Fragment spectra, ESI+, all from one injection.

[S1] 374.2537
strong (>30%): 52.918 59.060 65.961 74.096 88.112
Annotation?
Best ion formula, uncertain: C19H36NO6+. A better scan would help confirm this. The spectrum may be mixed. tR 12.9 min. CE 30.
Fragment ions: m/z 88.112 C5H14N+ | m/z 74.096 C4H12N+

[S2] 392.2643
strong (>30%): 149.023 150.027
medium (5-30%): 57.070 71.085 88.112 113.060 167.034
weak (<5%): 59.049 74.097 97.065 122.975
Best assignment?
Best ion formula, uncertain: C19H38NO7+. Another ion of the same compound would help confirm this. The spectrum may be mixed. tR 13.0 min. CE 30.
Fragment ions: m/z 167.034 C8H7O4+ | m/z 149.023 C8H5O3+ | m/z 113.060 C6H9O2+ | m/z 97.065 C6H9O+ | m/z 88.112 C5H14N+ | m/z 74.097 C4H12N+ | m/z 71.085 C5H11+ | m/z 57.070 C4H9+

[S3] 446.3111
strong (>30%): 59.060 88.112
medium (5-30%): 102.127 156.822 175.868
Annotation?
Fragments with one fitting formula: 102.127 C6H16N+, 88.112 C5H14N+, 59.060 C2H7N2+. The spectrum may be mixed. tR 12.9 min. CE 30.

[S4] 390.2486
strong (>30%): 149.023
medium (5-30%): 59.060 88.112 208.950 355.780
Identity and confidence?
Fragments with one fitting formula: 88.112 C5H14N+, 59.060 C2H7N2+. tR 13.0 min. CE 30.

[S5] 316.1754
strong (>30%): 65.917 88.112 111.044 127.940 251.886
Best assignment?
Best ion formula, uncertain: C15H26NO6+. A better scan would help confirm this. The spectrum may be mixed. tR 12.9 min. CE 30.

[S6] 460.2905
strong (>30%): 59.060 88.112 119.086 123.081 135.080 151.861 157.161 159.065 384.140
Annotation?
Best ion formula, uncertain: C23H42NO8+. The call may need more than this one scan. The spectrum may be mixed. tR 12.9 min. CE 30.
Fragment ions: m/z 159.065 C7H11O4+ | m/z 135.080 C9H11O+ | m/z 123.081 C8H11O+ | m/z 119.086 C9H11+

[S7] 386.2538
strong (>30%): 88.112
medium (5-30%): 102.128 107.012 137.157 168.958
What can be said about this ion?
Best ion formula, uncertain: C20H36NO6+. A better scan would help confirm this. The spectrum may be mixed. tR 12.9 min. CE 30.
Fragment ions: m/z 102.128 C6H16N+ | m/z 88.112 C5H14N+

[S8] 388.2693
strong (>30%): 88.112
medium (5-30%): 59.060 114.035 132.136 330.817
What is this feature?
Best ion formula, uncertain: C20H38NO6+. Another ion of the same compound would help confirm this. The spectrum may be mixed. tR 12.9 min. CE 30.
Fragment ions: m/z 88.112 C5H14N+

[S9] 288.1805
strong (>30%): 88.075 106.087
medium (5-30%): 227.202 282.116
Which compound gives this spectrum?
Ion formula C14H26NO5+; adduct and structure open. A better scan would help confirm this. The spectrum may be mixed. tR 13.0 min. CE 30.
Fragment ions: m/z 106.087 C4H12NO2+ loss of C10H14O3 | m/z 88.075 C4H10NO+

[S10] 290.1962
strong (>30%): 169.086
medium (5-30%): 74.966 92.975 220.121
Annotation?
Best ion formula, uncertain: C14H28NO5+. A better scan would help confirm this. Much of the strong signal is not assigned to this ion. The spectrum may be mixed. tR 12.9 min. CE 30.

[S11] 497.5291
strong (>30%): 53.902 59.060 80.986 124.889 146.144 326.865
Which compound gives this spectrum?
Reads as inorganic or metal-containing ion. tR 12.9 min. CE 30.

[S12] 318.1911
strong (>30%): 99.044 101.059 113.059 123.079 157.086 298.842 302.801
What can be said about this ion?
Best ion formula, uncertain: C15H28NO6+. tR 12.9 min. CE 30.
Fragment ions: m/z 157.086 C8H13O3+ loss of C7H15NO3 | m/z 113.059 C6H9O2+ | m/z 101.059 C5H9O2+ | m/z 99.044 C5H7O2+

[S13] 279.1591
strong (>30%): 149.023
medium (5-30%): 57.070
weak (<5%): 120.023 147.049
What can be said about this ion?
Ion C16H23O4+, likely [M+H]+ of C16H22O4; structure open. Likely class: Benzene and substituted derivatives. tR 13.0 min. CE 30.
Fragment ions: m/z 149.023 C8H5O3+ loss of C8H18O | m/z 57.070 C4H9+
Chance of each structure for C16H22O4 [M+H]+: Dibutyl phthalate, CCCCOC(=O)c1ccccc1C(=O)OCCCC, p=0.30 | Diisobutyl phthalate, CC(C)COC(=O)c1ccccc1C(=O)OCC(C)C, p=0.19 | Octyl hydrogen phthalate, CCCCCCCCOC(=O)c1ccccc1C(=O)O, p=0.04 | MEHP, CCCCC(CC)COC(=O)c1ccccc1C(=O)O, p=0.04 | none of these, p=0.43

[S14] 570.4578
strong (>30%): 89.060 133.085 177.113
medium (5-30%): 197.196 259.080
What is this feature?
Ion C29H64NO9+, likely [M+NH4]+ of C29H60O9; structure open. Likely class: Organooxygen compounds. A better scan would help confirm this. tR 12.9 min. CE 30.
Fragment ions: m/z 177.113 C8H17O4+ | m/z 133.085 C6H13O3+ | m/z 89.060 C4H9O2+
Chance of each structure for C29H60O9 [M+NH4]+: CCCCCCCCCCCCCOCCOCCOCCOCCOCCOCCOCCOCCO, p=0.29 | CC(C)CCCCCCCCCCOCCOCCOCCOCCOCCOCCOCCOCCO, p=0.04 | CCCCCCCCCCCCOCC(C)OCCOCCOCCOCCOCCOCCOCCO, p=0.03 | none of these, p=0.64

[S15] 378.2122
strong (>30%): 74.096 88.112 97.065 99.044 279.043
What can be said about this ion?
Ion formula C17H32NO8+; adduct and structure open. A better scan would help confirm this. tR 12.9 min. CE 30.
Fragment ions: m/z 99.044 C5H7O2+ | m/z 97.065 C6H9O+

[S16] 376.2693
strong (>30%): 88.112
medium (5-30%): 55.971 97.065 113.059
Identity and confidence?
Best ion formula, uncertain: C19H38NO6+. The spectrum may be mixed. tR 12.9 min. CE 30.
Fragment ions: m/z 113.059 C6H9O2+ | m/z 97.065 C6H9O+ | m/z 88.112 C5H14N+

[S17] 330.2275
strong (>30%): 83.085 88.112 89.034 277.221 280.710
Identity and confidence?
Best ion formula, uncertain: C17H32NO5+. The spectrum may be mixed. tR 13.0 min. CE 30.
Fragment ions: m/z 88.112 C5H14N+ | m/z 83.085 C6H11+

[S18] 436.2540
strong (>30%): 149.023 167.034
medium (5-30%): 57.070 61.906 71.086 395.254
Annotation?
Best ion formula, uncertain: C20H38NO9+. Another ion of the same compound would help confirm this. The spectrum may be mixed. tR 12.9 min. CE 30.
Fragment ions: m/z 167.034 C8H7O4+ | m/z 149.023 C8H5O3+ | m/z 71.086 C5H11+ | m/z 57.070 C4H9+

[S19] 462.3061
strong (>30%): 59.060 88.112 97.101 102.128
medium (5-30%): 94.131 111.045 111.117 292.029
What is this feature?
Fragments with one fitting formula: 102.128 C6H16N+, 97.101 C7H13+, 88.112 C5H14N+, 59.060 C2H7N2+. The spectrum may be mixed. tR 12.9 min. CE 30.

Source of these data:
Sample origin: Caenorhabditis elegans
MS platform: Thermo Orbitrap ID-X Tribrid
Study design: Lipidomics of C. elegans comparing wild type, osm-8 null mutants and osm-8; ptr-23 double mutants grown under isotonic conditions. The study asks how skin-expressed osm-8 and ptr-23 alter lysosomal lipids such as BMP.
Sample metadata: medium: NGM plates with OP50, 51 mM NaCl; time: day 1 adult; method: positive mode lipidomics, C18; material: whole worms (day 1 adults); genotype: osm-8(dr170) mutant
Dataset: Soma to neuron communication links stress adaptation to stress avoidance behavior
